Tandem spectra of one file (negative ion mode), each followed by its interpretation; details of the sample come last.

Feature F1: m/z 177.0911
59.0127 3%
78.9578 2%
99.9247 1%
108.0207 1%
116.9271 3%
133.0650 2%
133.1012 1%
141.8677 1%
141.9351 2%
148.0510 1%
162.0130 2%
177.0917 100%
Ion formula C11H13O2-; adduct and structure open.

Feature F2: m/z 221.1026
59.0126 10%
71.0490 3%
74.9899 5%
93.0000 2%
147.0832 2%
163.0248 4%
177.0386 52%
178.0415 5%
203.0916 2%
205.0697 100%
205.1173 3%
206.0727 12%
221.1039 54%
By mass alone: 59.0126 C2H3O2-. Candidate ion formulas, none certain: C10H13N4O2- (67% of fragment height); C10H21OS2- (67% of fragment height). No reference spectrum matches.

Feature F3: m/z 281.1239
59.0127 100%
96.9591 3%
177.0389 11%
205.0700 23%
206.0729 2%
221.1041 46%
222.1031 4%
Candidate ion formulas, none certain: C12H17N4O4- (69% of fragment height). The first would be C12H18N4O4 as [M-H]-. If C12H17N4O4-: fragment formulas: 205.0700 C9H9N4O2-, 177.0389 C7H5N4O2-, 59.0127 C2H3O2-. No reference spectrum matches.

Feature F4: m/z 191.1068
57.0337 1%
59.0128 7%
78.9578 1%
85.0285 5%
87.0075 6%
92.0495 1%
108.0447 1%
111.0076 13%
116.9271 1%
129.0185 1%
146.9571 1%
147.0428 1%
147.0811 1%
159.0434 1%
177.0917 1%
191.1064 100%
Likely formula C12H16O2 ([M-H]-, ion C12H15O2-).

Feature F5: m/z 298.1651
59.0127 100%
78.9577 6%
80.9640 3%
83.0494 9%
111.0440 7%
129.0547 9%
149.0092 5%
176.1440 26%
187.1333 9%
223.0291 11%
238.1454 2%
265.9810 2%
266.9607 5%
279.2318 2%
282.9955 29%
Tentative composition C15H24NO5-. Estimated probability 0.81.
Fragment ions: 59.0127 C2H3O2- | 83.0494 C5H7O- | 111.0440 C6H7O2- | 129.0547 C6H9O3- | 187.1333 C10H19O3-

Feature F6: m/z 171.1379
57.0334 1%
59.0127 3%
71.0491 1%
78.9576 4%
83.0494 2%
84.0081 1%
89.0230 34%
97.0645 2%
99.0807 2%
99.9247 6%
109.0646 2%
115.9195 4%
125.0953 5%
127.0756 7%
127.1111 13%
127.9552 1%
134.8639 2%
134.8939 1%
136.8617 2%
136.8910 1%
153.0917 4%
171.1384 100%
Likely formula C10H20O2 ([M-H]-, ion C10H19O2-).

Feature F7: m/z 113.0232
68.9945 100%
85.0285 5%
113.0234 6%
Likely formula C5H6O3 ([M-H]-, ion C5H5O3-). Some main peaks are unassigned, so the spectrum may be mixed.

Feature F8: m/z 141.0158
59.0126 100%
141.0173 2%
Tentative composition C4H6NaO4-. Another ion of the same compound would help confirm this. Estimated probability 0.70.
Fragment ions: 59.0126 C2H3O2-

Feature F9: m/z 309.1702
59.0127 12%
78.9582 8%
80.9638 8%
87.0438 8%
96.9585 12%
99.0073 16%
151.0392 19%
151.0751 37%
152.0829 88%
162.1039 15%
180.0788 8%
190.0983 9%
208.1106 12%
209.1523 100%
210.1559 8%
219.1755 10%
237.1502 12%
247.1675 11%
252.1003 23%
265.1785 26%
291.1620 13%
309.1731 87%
Likely formula C17H26O5 ([M-H]-, ion C17H25O5-). Estimated probability 0.89.
Fragment ions: 59.0127 C2H3O2- | 87.0438 C4H7O2- | 99.0073 C4H3O3- | 151.0392 C8H7O3- | 151.0751 C9H11O2- | 152.0829 C9H12O2-• | 162.1039 C11H14O-• | 209.1523 C13H21O2- | 247.1675 C16H23O2- | 265.1785 C16H25O3-

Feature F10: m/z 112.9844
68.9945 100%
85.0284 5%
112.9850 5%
Likely Trifluoroacetic acid, O=C(O)C(F)(F)F (C2HF3O2, [M-H]-). Class: Carboxylic acids and derivatives. Estimated probability 0.82.
Possible structures for C2HF3O2 [M-H]- (probability): Trifluoroacetic acid, O=C(O)C(F)(F)F: 82% | none of these: 18%
Fragment ions: 68.9945 CF3- | 112.9850 precursor

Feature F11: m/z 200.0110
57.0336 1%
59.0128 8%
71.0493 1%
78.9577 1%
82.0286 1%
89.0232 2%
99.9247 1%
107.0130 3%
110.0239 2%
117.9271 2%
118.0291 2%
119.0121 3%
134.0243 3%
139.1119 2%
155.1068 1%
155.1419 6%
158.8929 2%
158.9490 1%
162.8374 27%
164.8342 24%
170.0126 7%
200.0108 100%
By mass alone: 110.0239 C5H4NO2-, 59.0128 C2H3O2-. No formula scored well. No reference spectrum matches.

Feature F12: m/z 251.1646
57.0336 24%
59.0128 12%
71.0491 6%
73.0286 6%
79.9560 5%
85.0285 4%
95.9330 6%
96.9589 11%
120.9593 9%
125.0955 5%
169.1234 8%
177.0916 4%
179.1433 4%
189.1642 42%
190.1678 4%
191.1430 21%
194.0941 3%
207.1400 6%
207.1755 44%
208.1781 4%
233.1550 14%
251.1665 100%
Precursor loses C2H4O2 to 191.1430. By mass alone: 85.0285 C4H5O2-, 73.0286 C3H5O2-, 59.0128 C2H3O2-, 57.0336 C3H5O-. No formula scored well. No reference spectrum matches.

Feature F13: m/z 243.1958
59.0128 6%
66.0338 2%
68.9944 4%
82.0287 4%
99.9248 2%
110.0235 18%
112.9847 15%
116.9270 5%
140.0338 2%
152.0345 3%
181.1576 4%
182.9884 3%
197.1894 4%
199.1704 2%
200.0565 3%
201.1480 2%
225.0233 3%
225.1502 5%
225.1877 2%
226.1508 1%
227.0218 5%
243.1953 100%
Tentative composition C14H27O3-.

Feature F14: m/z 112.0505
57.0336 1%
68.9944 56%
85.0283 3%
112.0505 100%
Tentative composition C4H6N3O-.

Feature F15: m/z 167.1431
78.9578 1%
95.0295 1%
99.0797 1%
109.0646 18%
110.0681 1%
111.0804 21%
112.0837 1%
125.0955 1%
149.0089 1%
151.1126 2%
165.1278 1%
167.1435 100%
Likely formula C11H20O ([M-H]-, ion C11H19O-). Estimated probability 0.80.
Fragment ions: 109.0646 C7H9O- | 111.0804 C7H11O- | 125.0955 C8H13O- | 167.1435 precursor

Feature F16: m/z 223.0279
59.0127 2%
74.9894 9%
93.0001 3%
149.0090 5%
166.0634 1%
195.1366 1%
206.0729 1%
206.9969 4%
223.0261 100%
Candidate ion formulas, none certain: C8H7N4O2S- (80% of fragment height). The first would be C8H8N4O2S as [M-H]-. If C8H7N4O2S-: fragments: 74.9894 C2H3OS-, 59.0127 C2H3O2-. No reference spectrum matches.

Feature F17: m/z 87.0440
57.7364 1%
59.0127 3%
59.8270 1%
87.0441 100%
Tentative composition C4H7O2-. Possibly formed in the source. Estimated probability 0.65.
Fragment ions: 59.0127 C2H3O2- | 87.0441 precursor

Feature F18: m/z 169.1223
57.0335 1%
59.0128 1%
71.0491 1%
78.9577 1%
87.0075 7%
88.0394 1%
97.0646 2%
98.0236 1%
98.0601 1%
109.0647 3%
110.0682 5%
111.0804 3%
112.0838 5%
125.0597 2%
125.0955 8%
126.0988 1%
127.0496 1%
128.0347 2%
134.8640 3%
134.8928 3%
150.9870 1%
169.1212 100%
Likely formula C10H18O2 ([M-H]-, ion C10H17O2-).

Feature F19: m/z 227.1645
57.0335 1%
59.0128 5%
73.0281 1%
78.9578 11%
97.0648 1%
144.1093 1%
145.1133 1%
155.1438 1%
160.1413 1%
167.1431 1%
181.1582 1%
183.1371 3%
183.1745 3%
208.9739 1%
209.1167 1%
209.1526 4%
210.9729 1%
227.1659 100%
Precursor loses H2O to 209.1526, CO2 to 183.1745, CH2O2 to 181.1582. By mass alone: 167.1431 C11H19O-, 73.0281 C3H5O2-, 59.0128 C2H3O2-, 57.0335 C3H5O-. No formula scored well. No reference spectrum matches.

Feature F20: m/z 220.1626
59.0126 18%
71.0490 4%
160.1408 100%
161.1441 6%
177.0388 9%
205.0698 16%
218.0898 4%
Precursor loses C2H4O2 to 160.1408. No formula scored well. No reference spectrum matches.

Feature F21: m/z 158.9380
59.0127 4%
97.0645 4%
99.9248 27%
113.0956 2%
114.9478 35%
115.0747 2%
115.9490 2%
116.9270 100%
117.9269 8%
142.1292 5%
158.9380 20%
Reads as inorganic or metal-containing ion. Estimated probability 0.80.

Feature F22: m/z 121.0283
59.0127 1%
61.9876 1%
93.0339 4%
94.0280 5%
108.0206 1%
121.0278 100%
Tentative composition C7H5O2-.

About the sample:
Study organism: Rattus norvegicus
MS platform: Thermo Q Exactive HF-X Orbitrap
Preparation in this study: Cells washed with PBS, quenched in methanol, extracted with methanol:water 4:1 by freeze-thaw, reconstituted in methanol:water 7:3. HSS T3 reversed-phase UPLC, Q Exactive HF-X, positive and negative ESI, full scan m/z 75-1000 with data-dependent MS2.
Sample: method: negative ion mode, reversed phase HSS T3; chromatography: Reversed phase; ACQUITY UPLC HSS T3 (100 x 2.1mm,1.8um); material: Rat H9C2 cell line
Title: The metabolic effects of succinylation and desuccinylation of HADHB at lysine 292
